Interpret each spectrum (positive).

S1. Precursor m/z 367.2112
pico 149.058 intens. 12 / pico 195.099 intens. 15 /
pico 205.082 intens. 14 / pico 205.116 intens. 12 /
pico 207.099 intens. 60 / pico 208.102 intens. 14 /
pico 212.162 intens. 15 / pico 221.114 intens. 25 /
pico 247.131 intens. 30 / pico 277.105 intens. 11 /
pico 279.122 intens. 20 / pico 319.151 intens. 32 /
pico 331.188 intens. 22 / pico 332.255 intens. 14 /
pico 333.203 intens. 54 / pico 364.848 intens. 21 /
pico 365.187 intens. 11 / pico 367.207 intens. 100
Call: Tentatively the lipid FA 18:2;O4 (C18H32O6, [M+Na]+). A better scan would help confirm this. Estimated probability 0.51. Eluted at 250 s.
Assigned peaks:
  m/z 149.058 C7H10NaO2+
  m/z 205.082 C10H14NaO3+
  m/z 207.099 C10H16NaO3+
  m/z 221.114 C11H18NaO3+
  m/z 279.122 C13H20NaO5+ (C5H12O lost)
  m/z 367.207 C18H32NaO6+ precursor

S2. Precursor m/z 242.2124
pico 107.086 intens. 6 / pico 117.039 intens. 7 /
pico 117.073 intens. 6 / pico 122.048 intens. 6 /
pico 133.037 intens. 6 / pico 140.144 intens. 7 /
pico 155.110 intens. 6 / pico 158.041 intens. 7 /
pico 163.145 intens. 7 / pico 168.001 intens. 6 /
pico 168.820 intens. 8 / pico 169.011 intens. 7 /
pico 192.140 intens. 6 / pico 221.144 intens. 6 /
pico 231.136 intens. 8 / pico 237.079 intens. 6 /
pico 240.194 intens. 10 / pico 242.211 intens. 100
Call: Ion formula probably C14H28NO2+. Eluted at 303 s.

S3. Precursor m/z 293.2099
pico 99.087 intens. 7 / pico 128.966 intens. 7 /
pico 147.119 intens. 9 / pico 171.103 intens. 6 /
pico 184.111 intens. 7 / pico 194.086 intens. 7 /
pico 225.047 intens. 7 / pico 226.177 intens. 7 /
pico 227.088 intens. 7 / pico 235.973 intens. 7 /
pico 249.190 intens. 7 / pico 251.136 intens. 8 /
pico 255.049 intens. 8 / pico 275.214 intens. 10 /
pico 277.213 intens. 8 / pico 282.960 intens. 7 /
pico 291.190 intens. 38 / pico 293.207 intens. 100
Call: Ion formula probably C18H29O3+. A better scan would help confirm this. Eluted at 315 s.

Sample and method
Sample origin: Cyanobacteria
Instrument: maXis
Preparation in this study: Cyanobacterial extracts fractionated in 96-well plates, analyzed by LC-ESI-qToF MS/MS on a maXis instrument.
Sample: method: LC-ESI-qToF MS/MS, maXis
Project: Cyanobacteria
